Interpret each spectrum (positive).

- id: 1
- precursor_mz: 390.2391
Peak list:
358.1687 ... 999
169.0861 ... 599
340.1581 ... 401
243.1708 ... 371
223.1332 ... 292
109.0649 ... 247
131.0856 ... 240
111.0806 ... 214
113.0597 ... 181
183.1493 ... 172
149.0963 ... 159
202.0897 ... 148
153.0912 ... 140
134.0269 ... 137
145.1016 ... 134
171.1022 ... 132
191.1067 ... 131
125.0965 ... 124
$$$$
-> Fragments with one fitting formula: 171.1022 C9H15O3+, 169.0861 C9H13O3+, 153.0912 C9H13O2+, 149.0963 C10H13O+, 145.1016 C11H13+, 131.0856 C10H11+, 125.0965 C8H13O+, 113.0597 C6H9O2+, 111.0806 C7H11O+, 109.0649 C7H9O+. Eluted at 331 s.

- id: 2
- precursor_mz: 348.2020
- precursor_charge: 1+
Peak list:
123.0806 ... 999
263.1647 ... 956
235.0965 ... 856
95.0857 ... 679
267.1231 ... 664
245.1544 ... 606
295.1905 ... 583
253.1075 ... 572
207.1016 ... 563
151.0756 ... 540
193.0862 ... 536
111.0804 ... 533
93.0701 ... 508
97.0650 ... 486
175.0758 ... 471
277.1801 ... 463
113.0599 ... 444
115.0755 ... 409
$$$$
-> Ion formula probably C16H30NO7+. The call may need more than this one scan. (p = 0.52). Eluted at 332 s.
Peaks: 93.0701 C7H9+; 95.0857 C7H11+; 97.0650 C6H9O+; 111.0804 C7H11O+; 113.0599 C6H9O2+; 115.0755 C6H11O2+; 151.0756 C9H11O2+; 175.0758 C11H11O2+; 235.0965 C13H15O4+; 253.1075 C13H17O5+ (loss of C3H13NO2); 267.1231 C14H19O5+ (loss of C2H11NO2)

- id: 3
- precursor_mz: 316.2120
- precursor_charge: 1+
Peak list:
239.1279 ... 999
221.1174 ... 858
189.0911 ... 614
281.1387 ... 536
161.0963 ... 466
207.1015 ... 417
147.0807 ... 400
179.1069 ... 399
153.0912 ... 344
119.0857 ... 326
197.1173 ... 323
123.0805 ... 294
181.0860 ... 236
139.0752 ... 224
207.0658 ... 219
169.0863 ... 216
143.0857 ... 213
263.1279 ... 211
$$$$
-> Ion C16H30NO5+, likely [M+NH4]+ of C16H26O5; structure open. (p = 0.78). Eluted at 334 s.
Peaks: 119.0857 C9H11+; 139.0752 C8H11O2+; 143.0857 C11H11+; 147.0807 C10H11O+; 153.0912 C9H13O2+; 161.0963 C11H13O+; 169.0863 C9H13O3+; 197.1173 C11H17O3+; 221.1174 C13H17O3+ (loss of C3H13NO2); 239.1279 C13H19O4+ (loss of C3H11NO)

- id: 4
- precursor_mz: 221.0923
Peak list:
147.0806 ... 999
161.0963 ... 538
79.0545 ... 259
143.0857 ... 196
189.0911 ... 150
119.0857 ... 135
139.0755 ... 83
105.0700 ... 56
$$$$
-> Ion C11H13N2O3+, likely [M+H]+ of C11H12N2O3; structure open. (p = 0.82). Eluted at 335 s.
Peaks: 79.0545 C6H7+; 105.0700 C8H9+; 119.0857 C9H11+; 139.0755 C8H11O2+ (loss of C3H2N2O); 147.0806 C10H11O+ (loss of CH2N2O2)

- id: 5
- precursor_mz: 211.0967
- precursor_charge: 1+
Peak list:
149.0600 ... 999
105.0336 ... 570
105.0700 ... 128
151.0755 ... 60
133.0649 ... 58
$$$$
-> Tentatively 2-(2-Hydroxyethoxy)ethyl benzoate, O=C(OCCOCCO)c1ccccc1 (C11H14O4, [M+H]+). Likely class: Benzene and substituted derivatives. (p = 0.54). Eluted at 338 s.
Peaks: 105.0336 C7H5O+; 105.0700 C8H9+; 133.0649 C9H9O+ (loss of C2H6O3); 149.0600 C9H9O2+ (loss of C2H6O2); 151.0755 C9H11O2+ (loss of C2H4O2)
Possible structures for C11H14O4 [M+H]+ (probability): 2-(2-Hydroxyethoxy)ethyl benzoate, O=C(OCCOCCO)c1ccccc1 (0.54); none of these (0.46)

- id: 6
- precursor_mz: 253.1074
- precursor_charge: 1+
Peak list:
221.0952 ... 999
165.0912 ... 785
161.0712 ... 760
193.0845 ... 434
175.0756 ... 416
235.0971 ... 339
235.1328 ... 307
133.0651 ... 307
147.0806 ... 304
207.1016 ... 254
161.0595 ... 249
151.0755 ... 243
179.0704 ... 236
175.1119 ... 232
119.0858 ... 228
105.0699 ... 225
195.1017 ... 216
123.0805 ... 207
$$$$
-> Mass differences fit H2O to 235.0971, CH2O2 to 207.1016. Fragments with one fitting formula: 165.0912 C10H13O2+, 151.0755 C9H11O2+, 119.0858 C9H11+, 105.0699 C8H9+. Eluted at 339 s.

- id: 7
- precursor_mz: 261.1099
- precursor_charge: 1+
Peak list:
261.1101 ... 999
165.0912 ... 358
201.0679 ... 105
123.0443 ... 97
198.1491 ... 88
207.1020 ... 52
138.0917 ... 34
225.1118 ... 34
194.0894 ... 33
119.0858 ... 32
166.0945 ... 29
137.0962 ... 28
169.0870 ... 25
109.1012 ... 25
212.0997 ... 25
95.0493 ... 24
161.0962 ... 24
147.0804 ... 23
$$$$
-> Ion C13H18NaO4+, likely [M+Na]+ of C13H18O4; structure open. This ion alone may not settle the call. (p = 0.74). Eluted at 341 s.
Peaks: 95.0493 C6H7O+; 109.1012 C8H13+; 119.0858 C9H11+; 123.0443 C7H7O2+; 137.0962 C9H13O+; 147.0804 C10H11O+; 161.0962 C11H13O+; 165.0912 C10H13O2+ (loss of C3H5NaO2); 169.0870 C9H13O3+ (loss of C4H5NaO); 207.1020 C12H15O3+ (loss of CH3NaO); 225.1118 C12H17O4+ (loss of CHNa); 261.1101 precursor

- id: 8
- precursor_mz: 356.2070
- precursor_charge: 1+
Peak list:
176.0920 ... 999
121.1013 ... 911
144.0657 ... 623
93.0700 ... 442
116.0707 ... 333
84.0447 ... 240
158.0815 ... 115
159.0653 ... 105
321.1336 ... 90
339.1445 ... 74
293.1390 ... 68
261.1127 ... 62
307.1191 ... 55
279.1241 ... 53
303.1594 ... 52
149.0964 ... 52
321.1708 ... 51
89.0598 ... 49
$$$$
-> Ion C18H30NO6+, likely [M+H]+ of C18H29NO6; structure open. (p = 0.86). Eluted at 342 s.
Peaks: 84.0447 C4H6NO+; 89.0598 C4H9O2+; 93.0700 C7H9+; 116.0707 C5H10NO2+; 144.0657 C6H10NO3+; 149.0964 C10H13O+; 158.0815 C7H12NO3+; 159.0653 C7H11O4+; 176.0920 C7H14NO4+; 261.1127 C15H17O4+ (loss of C3H13NO2); 293.1390 C16H21O5+ (loss of C2H9NO); 303.1594 C18H23O4+ (loss of 2 H2O + NH3); 321.1708 C18H25O5+ (loss of H2O + NH3)

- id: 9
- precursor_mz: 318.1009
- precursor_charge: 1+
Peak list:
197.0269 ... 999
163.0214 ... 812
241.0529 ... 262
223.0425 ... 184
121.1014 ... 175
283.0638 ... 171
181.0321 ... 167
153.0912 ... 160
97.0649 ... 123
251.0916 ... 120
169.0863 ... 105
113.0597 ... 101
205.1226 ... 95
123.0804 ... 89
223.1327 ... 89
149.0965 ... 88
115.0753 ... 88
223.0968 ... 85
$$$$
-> Ion formula probably C13H20NO6S+. (p = 0.57). Eluted at 342 s.
Peaks: 97.0649 C6H9O+; 113.0597 C6H9O2+; 115.0753 C6H11O2+; 149.0965 C10H13O+; 153.0912 C9H13O2+; 163.0214 C9H7OS+; 169.0863 C9H13O3+; 181.0321 C9H9O2S+; 197.0269 C9H9O3S+; 223.0425 C11H11O3S+ (loss of C2H9NO3); 223.0968 C12H15O4+ (loss of CH5NO2S); 223.1327 C13H19O3+ (loss of HNO3S); 241.0529 C11H13O4S+ (loss of C2H7NO2); 251.0916 C13H15O5+ (loss of H5NOS); 283.0638 C13H15O5S+ (loss of H2O + NH3)

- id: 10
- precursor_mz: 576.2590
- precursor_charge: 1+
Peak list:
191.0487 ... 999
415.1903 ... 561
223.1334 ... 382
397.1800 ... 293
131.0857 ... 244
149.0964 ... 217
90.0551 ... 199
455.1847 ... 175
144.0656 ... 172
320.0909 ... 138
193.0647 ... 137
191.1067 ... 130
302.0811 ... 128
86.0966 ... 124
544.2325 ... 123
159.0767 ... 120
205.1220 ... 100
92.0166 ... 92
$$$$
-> Mass differences fit CH4O to 544.2325. Fragments with one fitting formula: 159.0767 C6H11N2O3+, 149.0964 C10H13O+, 144.0656 C6H10NO3+, 131.0857 C10H11+, 90.0551 C3H8NO2+, 86.0966 C5H12N+. Eluted at 343 s.

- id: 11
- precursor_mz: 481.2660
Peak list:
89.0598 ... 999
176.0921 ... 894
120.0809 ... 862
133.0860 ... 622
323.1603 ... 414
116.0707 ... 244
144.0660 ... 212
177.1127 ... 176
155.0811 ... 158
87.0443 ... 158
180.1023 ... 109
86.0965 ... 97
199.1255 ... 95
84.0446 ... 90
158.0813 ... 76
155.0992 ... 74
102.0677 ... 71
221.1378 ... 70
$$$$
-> Formula candidates: C23H37N4O7+ (84% of fragment height). Fragments with one fitting formula: 158.0813 C7H12NO3+, 144.0660 C6H10NO3+, 120.0809 C8H10N+, 116.0707 C5H10NO2+, 89.0598 C4H9O2+, 87.0443 C4H7O2+, 86.0965 C5H12N+, 84.0446 C4H6NO+. Often a marker: 120.0809 (phenylalanine immonium), 89.0598 (polyethylene glycol unit); isomers are possible. Eluted at 345 s.

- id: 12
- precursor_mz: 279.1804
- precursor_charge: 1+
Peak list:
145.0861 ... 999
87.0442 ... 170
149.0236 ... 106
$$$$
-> Ion C13H27O6+, likely [M+H]+ of C13H26O6; structure open. (p = 0.84). Eluted at 345 s.
Peaks: 87.0442 C4H7O2+; 145.0861 C7H13O3+

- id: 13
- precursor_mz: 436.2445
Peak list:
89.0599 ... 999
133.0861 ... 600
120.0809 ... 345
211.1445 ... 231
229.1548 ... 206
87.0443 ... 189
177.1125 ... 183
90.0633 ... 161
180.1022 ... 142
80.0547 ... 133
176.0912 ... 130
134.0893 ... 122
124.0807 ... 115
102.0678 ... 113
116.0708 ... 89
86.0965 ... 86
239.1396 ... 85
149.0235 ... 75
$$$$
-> Formula candidates: C22H34N3O6+ (78% of fragment height). Fragments with one fitting formula: 120.0809 C8H10N+, 116.0708 C5H10NO2+, 89.0599 C4H9O2+, 87.0443 C4H7O2+, 86.0965 C5H12N+. Often a marker: 120.0809 (phenylalanine immonium), 89.0599 (polyethylene glycol unit); isomers are possible. Eluted at 347 s.

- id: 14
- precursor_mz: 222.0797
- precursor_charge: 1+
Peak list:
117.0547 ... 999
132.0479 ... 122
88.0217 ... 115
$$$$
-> Ion formula probably C8H16NO4S+. (p = 0.85). Eluted at 350 s.
Peaks: 88.0217 C3H6NS+; 117.0547 C5H9O3+; 132.0479 C5H10NOS+ (loss of C3H6O3)

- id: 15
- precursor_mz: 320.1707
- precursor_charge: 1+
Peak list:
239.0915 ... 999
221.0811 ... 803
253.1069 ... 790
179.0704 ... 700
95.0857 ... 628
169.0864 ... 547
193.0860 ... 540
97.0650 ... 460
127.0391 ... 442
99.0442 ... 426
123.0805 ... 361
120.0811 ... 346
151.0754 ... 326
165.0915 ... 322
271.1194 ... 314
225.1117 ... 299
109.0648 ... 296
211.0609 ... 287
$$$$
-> Ion formula probably C14H26NO7+. (p = 0.78). Eluted at 350 s.
Peaks: 95.0857 C7H11+; 97.0650 C6H9O+; 99.0442 C5H7O2+; 109.0648 C7H9O+; 120.0811 C8H10N+; 127.0391 C6H7O3+; 151.0754 C9H11O2+; 165.0915 C10H13O2+; 169.0864 C9H13O3+; 193.0860 C11H13O3+; 221.0811 C12H13O4+ (loss of C2H13NO3); 225.1117 C12H17O4+ (loss of C2H9NO3); 239.0915 C12H15O5+ (loss of C2H11NO2); 253.1069 C13H17O5+ (loss of CH9NO2)

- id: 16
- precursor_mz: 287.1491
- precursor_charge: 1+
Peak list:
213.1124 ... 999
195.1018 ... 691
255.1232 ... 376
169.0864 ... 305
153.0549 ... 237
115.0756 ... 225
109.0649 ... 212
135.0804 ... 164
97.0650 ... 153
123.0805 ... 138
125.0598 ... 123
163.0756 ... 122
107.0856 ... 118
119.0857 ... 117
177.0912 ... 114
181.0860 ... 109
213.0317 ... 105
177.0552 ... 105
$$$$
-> Ion formula probably C14H23O6+. (p = 0.89). Eluted at 351 s.
Peaks: 97.0650 C6H9O+; 107.0856 C8H11+; 109.0649 C7H9O+; 115.0756 C6H11O2+; 119.0857 C9H11+; 125.0598 C7H9O2+; 135.0804 C9H11O+; 153.0549 C8H9O3+; 169.0864 C9H13O3+; 177.0912 C11H13O2+; 181.0860 C10H13O3+; 195.1018 C11H15O3+ (loss of C3H8O3); 213.1124 C11H17O4+ (loss of C3H6O2); 255.1232 C13H19O5+ (loss of CH4O)

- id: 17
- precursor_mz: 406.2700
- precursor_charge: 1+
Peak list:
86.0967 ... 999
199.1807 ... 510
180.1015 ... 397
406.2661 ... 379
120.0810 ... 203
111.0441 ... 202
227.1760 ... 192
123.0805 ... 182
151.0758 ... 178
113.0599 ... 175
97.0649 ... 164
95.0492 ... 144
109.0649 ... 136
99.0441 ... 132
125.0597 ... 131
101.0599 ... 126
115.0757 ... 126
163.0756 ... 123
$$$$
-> Ion formula probably C22H36N3O4+. (p = 0.51). Eluted at 360 s.
Peaks: 86.0967 C5H12N+; 95.0492 C6H7O+; 97.0649 C6H9O+; 99.0441 C5H7O2+; 101.0599 C5H9O2+; 109.0649 C7H9O+; 111.0441 C6H7O2+; 113.0599 C6H9O2+; 115.0757 C6H11O2+; 120.0810 C8H10N+; 125.0597 C7H9O2+; 151.0758 C9H11O2+; 163.0756 C10H11O2+; 180.1015 C10H14NO2+; 199.1807 C11H23N2O+; 227.1760 C12H23N2O2+; 406.2661 precursor

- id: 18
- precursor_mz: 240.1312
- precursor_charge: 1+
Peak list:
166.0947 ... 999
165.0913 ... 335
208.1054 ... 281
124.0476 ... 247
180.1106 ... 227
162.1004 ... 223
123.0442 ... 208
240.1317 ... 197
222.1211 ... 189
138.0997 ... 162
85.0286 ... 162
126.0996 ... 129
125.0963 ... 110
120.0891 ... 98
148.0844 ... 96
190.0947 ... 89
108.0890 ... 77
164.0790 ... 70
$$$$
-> Composition C13H19O4+; not identified further. The selected precursor is its M+1 isotope peak. Eluted at 363 s.

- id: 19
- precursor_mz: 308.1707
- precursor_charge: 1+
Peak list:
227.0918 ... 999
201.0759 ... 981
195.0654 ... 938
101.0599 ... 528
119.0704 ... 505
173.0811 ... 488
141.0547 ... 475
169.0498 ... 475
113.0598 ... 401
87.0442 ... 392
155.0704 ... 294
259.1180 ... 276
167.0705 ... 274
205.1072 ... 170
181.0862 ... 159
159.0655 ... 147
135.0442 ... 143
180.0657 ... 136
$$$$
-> Ion formula probably C13H26NO7+. (p = 0.80). Eluted at 370 s.
Peaks: 87.0442 C4H7O2+; 101.0599 C5H9O2+; 113.0598 C6H9O2+; 119.0704 C5H11O3+; 135.0442 C8H7O2+; 141.0547 C7H9O3+; 155.0704 C8H11O3+; 159.0655 C7H11O4+; 167.0705 C9H11O3+; 169.0498 C8H9O4+; 173.0811 C8H13O4+; 181.0862 C10H13O3+; 195.0654 C10H11O4+; 205.1072 C9H17O5+; 227.0918 C11H15O5+ (loss of C2H11NO2); 259.1180 C12H19O6+ (loss of CH7NO)

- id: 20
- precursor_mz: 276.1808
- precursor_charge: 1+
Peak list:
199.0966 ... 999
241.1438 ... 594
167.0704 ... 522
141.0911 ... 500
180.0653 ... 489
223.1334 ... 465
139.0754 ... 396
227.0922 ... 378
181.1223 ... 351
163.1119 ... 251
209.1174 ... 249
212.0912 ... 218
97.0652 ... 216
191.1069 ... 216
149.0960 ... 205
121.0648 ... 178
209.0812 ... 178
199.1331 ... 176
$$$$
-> Ion formula probably C13H26NO5+. (p = 0.60). Eluted at 371 s.
Peaks: 97.0652 C6H9O+; 121.0648 C8H9O+; 139.0754 C8H11O2+; 141.0911 C8H13O2+; 149.0960 C10H13O+; 163.1119 C11H15O+; 181.1223 C11H17O2+ (loss of C2H9NO3); 191.1069 C12H15O2+ (loss of CH11NO3); 199.0966 C10H15O4+ (loss of C3H11NO); 199.1331 C11H19O3+ (loss of C2H7NO2); 209.1174 C12H17O3+ (loss of CH9NO2); 223.1334 C13H19O3+ (loss of 2 H2O + NH3); 241.1438 C13H21O4+ (loss of H2O + NH3)

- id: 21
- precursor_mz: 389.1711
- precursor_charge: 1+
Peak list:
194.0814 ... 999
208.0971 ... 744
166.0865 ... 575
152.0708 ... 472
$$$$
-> Ion C20H25N2O6+, likely [M+H]+ of C20H24N2O6; structure open. (p = 0.87). Eluted at 374 s.
Peaks: 152.0708 C8H10NO2+; 166.0865 C9H12NO2+; 194.0814 C10H12NO3+; 208.0971 C11H14NO3+
Possible structures for C20H24N2O6 [M+H]+ (probability): COC(=O)CCc1c(Cc2[nH]c(C=O)c(C)c2CCC(=O)O)[nH]c(C=O)c1C (0.45); none of these (0.55)

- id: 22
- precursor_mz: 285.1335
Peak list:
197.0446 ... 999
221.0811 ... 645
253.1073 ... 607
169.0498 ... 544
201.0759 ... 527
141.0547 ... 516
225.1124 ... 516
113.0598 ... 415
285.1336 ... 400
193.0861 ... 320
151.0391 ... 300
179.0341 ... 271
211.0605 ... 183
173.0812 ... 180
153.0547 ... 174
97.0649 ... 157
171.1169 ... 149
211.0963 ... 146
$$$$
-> Ion C14H21O6+, likely [M+H]+ of C14H20O6; structure open. (p = 0.85). Eluted at 375 s.
Peaks: 97.0649 C6H9O+; 113.0598 C6H9O2+; 141.0547 C7H9O3+; 151.0391 C8H7O3+; 153.0547 C8H9O3+; 169.0498 C8H9O4+; 171.1169 C13H15+; 173.0812 C8H13O4+; 193.0861 C11H13O3+ (loss of C3H8O3); 197.0446 C9H9O5+ (loss of C5H12O); 201.0759 C9H13O5+ (loss of C5H8O); 211.0605 C10H11O5+ (loss of C4H10O); 211.0963 C11H15O4+ (loss of C3H6O2); 221.0811 C12H13O4+ (loss of C2H8O2); 225.1124 C12H17O4+ (loss of C2H4O2); 253.1073 C13H17O5+ (loss of CH4O); 285.1336 precursor

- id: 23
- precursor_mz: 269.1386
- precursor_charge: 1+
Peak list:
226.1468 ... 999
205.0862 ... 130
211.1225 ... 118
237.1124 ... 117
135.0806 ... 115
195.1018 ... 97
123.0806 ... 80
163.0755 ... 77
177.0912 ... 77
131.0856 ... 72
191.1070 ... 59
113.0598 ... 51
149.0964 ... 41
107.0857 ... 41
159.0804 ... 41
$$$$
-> Ion C14H21O5+, likely [M+H]+ of C14H20O5; structure open. Some main peaks are unassigned, so the spectrum may be mixed. Eluted at 376 s.

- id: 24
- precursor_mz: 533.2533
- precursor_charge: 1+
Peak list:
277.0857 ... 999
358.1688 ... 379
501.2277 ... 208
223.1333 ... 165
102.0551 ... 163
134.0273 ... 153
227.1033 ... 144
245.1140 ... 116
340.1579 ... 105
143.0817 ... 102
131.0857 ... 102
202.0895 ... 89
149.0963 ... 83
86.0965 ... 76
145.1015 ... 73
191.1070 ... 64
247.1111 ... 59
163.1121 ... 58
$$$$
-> Formula candidates: C24H41N2O9S+ (100% of fragment height). Under C24H41N2O9S+: assigned ions: 501.2277 C23H37N2O8S+, 358.1688 C17H28NO5S+, 340.1579 C17H26NO4S+, 245.1140 C10H17N2O5+, 227.1033 C10H15N2O4+, 223.1333 C13H19O3+, 202.0895 C9H16NO2S+, 191.1070 C12H15O2+, 163.1121 C11H15O+, 149.0963 C10H13O+, 145.1015 C11H13+, 143.0817 C6H11N2O2+, 134.0273 C4H8NO2S+, 131.0857 C10H11+, 102.0551 C4H8NO2+, 86.0965 C5H12N+. Mass differences fit CH4O to 501.2277. Eluted at 377 s.

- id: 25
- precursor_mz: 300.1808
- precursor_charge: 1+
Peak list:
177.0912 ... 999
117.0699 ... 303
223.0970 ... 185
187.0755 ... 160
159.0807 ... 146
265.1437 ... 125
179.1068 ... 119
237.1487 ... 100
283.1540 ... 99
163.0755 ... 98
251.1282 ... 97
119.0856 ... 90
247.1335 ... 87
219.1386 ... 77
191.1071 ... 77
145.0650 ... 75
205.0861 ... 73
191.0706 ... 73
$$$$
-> Ion C15H26NO5+, likely [M+NH4]+ of C15H22O5; structure open. (p = 0.95). Eluted at 378 s.
Peaks: 117.0699 C9H9+; 119.0856 C9H11+; 145.0650 C10H9O+; 159.0807 C11H11O+; 163.0755 C10H11O2+; 179.1068 C11H15O2+; 187.0755 C12H11O2+; 191.1071 C12H15O2+; 205.0861 C12H13O3+ (loss of C3H13NO2); 219.1386 C14H19O2+ (loss of CH7NO3); 223.0970 C12H15O4+ (loss of C3H11NO); 237.1487 C14H21O3+ (loss of CH5NO2); 247.1335 C15H19O3+ (loss of 2 H2O + NH3); 251.1282 C14H19O4+ (loss of CH7NO); 265.1437 C15H21O4+ (loss of H2O + NH3); 283.1540 C15H23O5+ (loss of NH3)

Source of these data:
Organism or sample type: Pseudo-nitzschia cuspidata
Mass spectrometer: Q Exactive
Treatment: jasmonic acid
Method: Q Exactive
Project: 220420 PcuspJA EnvMetabOrbi
